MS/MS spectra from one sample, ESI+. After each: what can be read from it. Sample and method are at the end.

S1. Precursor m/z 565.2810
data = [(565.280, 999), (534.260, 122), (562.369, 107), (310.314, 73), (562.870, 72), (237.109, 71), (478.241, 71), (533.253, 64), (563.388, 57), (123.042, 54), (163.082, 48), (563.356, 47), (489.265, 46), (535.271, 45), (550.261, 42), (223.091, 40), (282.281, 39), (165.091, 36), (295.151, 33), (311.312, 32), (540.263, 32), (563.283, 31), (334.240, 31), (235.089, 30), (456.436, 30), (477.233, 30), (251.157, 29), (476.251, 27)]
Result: Precursor loses CH2O to 535.271, CH4O to 533.253. Ion formula probably C34H37N4O4+. This scan alone may not settle the call. It comes off at 8.4 min.

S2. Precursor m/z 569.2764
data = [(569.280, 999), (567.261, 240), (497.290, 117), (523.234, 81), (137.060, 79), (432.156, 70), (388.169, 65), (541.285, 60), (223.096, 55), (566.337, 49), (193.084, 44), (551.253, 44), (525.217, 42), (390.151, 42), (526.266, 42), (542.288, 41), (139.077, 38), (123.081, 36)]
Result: Precursor loses CO to 541.285, C2H6O to 523.234. Formula: undetermined. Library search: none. It comes off at 6.2 min.

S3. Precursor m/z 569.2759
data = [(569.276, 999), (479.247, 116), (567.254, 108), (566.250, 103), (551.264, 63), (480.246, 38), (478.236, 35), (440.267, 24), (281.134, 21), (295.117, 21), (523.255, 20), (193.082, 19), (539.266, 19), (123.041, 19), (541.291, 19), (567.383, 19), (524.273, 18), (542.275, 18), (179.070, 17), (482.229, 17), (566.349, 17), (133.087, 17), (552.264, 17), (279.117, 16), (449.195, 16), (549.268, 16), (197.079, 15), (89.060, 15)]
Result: Precursor loses H2O to 551.264, CH2O to 539.266. Ion formula probably C33H37N4O5+. This scan alone may not settle the call. Confidence 0.77. It comes off at 7.1 min.

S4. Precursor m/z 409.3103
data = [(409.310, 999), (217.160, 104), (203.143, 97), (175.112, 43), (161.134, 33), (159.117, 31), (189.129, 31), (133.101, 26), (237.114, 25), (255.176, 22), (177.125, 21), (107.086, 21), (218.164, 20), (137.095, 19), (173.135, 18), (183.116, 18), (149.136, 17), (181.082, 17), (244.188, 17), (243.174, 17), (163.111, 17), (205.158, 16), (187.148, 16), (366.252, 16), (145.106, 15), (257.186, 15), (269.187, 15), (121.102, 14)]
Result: Fragments: 217.160 C15H21O+, 203.143 C14H19O+, 175.112 C12H15O+, 161.134 C12H17+. Ion formula probably C28H41O2+. Confidence 0.63. It comes off at 7.6 min.
Candidates for C28H40O2 [M+H]+, with the chance of each: CC1CC(=O)CC2(C)C1CCC1(C)C2CC=C2C3=C(CCC(C)(C)C3=O)CCC21C, p=0.39; ganodesterone, CC(C)C(C)C=CC(C)C1CCC2C3=CC(=O)C4=CC(=O)CCC4(C)C3CCC21C, p=0.06; CC1(C)CC(=O)C2=C(C1)C1=CCC3C(C)(CCC4C(C)(C)C(=O)CCC43C)C1CC2, p=0.03; other, p=0.52

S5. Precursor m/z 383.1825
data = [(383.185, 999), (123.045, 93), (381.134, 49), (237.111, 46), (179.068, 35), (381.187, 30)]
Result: Ion formula probably C21H28NaO5+. Confidence 0.68. It comes off at 6.1 min.

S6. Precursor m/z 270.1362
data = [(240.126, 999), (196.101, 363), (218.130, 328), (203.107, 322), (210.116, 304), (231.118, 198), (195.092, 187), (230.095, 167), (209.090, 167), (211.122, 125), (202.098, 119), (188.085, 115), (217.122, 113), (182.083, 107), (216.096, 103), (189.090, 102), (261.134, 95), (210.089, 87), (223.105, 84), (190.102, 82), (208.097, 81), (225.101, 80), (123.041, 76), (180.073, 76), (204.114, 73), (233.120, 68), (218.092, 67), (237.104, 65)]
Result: Precursor loses CH2O to 240.126, C2H4O2 to 210.116. Tentative formulas, best first: C13H21ClN3O+ (score 0.40, explains 54%). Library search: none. It comes off at 7.9 min.

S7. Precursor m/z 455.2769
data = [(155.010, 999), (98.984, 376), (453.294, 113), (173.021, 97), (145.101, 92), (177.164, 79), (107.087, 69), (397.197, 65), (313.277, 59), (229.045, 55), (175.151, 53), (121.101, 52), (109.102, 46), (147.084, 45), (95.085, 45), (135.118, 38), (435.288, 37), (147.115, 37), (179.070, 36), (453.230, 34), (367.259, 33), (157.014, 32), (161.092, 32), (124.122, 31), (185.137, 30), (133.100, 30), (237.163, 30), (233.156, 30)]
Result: Assigned ions: 155.010 C3H8O5P+, 98.984 H4O4P+. Ion C21H44O8P+, likely [M+H]+ of C21H43O8P; structure open. Likely class: Glycerophospholipids. Confidence 0.91. It comes off at 6.5 min.

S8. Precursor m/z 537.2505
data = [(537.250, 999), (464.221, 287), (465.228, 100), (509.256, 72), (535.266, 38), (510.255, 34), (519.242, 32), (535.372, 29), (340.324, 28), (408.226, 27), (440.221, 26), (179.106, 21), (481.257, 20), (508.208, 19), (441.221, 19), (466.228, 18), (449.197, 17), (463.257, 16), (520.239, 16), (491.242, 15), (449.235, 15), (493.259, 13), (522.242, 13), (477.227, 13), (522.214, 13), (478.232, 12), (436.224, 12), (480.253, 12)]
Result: Precursor loses H2O to 519.242, CO to 509.256. Assigned ions: 519.242 C32H31N4O3+, 509.256 C31H33N4O3+, 481.257 C30H33N4O2+, 465.228 C29H29N4O2+, 464.221 C31H30NO3+, 440.221 C29H30NO3+. Ion C32H33N4O4+, likely [M+H]+ of C32H32N4O4; structure open. Likely class: Tetrapyrroles and derivatives. Confidence 0.78. It comes off at 7.4 min.
Candidates for C32H32N4O4 [M+H]+, with the chance of each: C=Cc1c(C)c2cc3nc(cc4[nH]c(cc5nc(cc1[nH]2)C(C)=C5CC)c(C)c4C(=O)O)C(CCC(=O)O)=C3C, p=0.10; CCC1=C(C)C2=CC3=NC(=CC4=NC(=CC5=NC(=CC1=N2)C(C)=C5)C(C)=C4CCC(=O)O)C(CCC(=O)O)=C3C, p=0.06; other, p=0.84

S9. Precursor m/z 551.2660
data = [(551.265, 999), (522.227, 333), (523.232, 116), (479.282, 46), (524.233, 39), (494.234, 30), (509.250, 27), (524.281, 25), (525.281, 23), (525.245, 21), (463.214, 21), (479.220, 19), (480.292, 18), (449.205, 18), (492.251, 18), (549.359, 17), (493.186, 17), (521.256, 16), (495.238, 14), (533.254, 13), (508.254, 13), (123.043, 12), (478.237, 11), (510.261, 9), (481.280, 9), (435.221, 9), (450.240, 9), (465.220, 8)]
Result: Fragments: 494.234 C32H32NO4+, 493.186 C29H25N4O4+, 479.282 C31H35N4O+, 463.214 C29H27N4O2+. Ion C33H35N4O4+, likely [M+H]+ of C33H34N4O4; structure open. Likely class: Tetrapyrroles and derivatives. Confidence 0.73. It comes off at 7.0 min.
Candidates for C33H34N4O4 [M+H]+, with the chance of each: CCCC1=C(C)c2cc3nc(cc4[nH]c(cc5[nH]c6c(c1n2)C(=O)OC(=O)c6c5C)C(CC)C4C)C(C(C)=O)=C3C, p=0.20; CCC1=C(C)C2=NC1=CC1=NC3=C(C(=O)OC(=O)C3=C1C)C1=NC(=CC3=NC(=C2)C(CC)=C3C)C(C)C1CCCO (in silico), p=0.05; other, p=0.75

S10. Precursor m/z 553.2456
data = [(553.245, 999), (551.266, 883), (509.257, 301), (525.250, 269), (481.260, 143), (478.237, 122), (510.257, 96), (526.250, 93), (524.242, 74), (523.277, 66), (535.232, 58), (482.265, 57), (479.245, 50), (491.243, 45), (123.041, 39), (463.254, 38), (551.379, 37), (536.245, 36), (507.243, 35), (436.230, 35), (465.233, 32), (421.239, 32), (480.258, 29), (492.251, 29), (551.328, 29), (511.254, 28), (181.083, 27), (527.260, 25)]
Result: Precursor loses CO to 525.250, CO2 to 509.257. Ion formula probably C32H33N4O5+. This scan alone may not settle the call. It comes off at 7.6 min.

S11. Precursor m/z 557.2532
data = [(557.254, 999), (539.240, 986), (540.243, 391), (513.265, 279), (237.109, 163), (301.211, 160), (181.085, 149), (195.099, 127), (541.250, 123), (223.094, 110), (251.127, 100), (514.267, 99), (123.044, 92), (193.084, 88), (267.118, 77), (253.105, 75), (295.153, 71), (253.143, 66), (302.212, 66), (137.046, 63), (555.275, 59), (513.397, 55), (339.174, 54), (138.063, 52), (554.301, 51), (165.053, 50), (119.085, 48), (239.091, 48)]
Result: Precursor loses H2O to 539.240, CO2 to 513.265. Formula: undetermined. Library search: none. It comes off at 8.2 min.

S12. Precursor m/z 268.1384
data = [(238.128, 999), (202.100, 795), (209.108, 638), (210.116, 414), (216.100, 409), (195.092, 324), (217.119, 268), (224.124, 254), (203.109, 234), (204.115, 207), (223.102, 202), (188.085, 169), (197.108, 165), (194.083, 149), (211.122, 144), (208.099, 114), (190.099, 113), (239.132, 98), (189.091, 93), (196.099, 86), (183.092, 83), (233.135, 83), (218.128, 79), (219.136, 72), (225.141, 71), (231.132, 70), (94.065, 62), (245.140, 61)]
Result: Precursor loses CH2O to 238.128. Small ions: 94.065 C6H8N+. Formula: undetermined. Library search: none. It comes off at 8.2 min.

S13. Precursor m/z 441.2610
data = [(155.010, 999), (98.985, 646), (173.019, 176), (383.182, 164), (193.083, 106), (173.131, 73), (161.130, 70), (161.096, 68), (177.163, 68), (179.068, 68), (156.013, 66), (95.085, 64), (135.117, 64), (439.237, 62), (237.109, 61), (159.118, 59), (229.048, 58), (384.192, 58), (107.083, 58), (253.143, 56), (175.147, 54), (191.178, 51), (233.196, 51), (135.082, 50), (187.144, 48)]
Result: Fragment formulas: 383.182 C16H32O8P+, 177.163 C13H21+, 161.096 C11H13O+, 155.010 C3H8O5P+, 98.985 H4O4P+, 95.085 C7H11+. Ion C20H42O8P+, likely [M+H]+ of C20H41O8P; structure open. Likely class: Glycerophospholipids. Confidence 0.74. It comes off at 6.2 min.
Candidates for C20H41O8P [M+H]+, with the chance of each: CCCCCCCCCCCCCC(=O)OCC(O)COP(=O)(O)OCC(C)O, p=0.22; CCCCCCCCCCCCCCCC(=O)OC(COCO)COP(=O)(O)O, p=0.12; CCCCCCCCCCCCCC(=O)OCCCOP(=O)(O)OCC(O)CO, p=0.04; other, p=0.62

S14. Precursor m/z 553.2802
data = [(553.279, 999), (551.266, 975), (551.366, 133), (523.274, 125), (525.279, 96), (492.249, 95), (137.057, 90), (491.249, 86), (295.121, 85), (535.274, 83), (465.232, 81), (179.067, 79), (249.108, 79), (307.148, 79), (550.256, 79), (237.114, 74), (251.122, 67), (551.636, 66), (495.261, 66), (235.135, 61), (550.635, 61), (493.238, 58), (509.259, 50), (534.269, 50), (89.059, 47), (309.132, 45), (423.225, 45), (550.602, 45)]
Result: Ion formula probably C30H42NaO8+. This scan alone may not settle the call. It comes off at 7.5 min.

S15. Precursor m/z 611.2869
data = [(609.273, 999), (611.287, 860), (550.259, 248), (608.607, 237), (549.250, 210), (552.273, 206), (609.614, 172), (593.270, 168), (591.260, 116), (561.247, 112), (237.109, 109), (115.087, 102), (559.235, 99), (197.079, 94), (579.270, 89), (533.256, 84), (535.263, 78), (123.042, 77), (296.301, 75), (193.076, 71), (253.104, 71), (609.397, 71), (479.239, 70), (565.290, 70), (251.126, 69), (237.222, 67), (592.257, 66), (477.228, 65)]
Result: Ion formula probably C35H39N4O6+. It comes off at 7.9 min.

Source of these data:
Species: Ceratotherium simum simum
Acquired on: maXis
Preparation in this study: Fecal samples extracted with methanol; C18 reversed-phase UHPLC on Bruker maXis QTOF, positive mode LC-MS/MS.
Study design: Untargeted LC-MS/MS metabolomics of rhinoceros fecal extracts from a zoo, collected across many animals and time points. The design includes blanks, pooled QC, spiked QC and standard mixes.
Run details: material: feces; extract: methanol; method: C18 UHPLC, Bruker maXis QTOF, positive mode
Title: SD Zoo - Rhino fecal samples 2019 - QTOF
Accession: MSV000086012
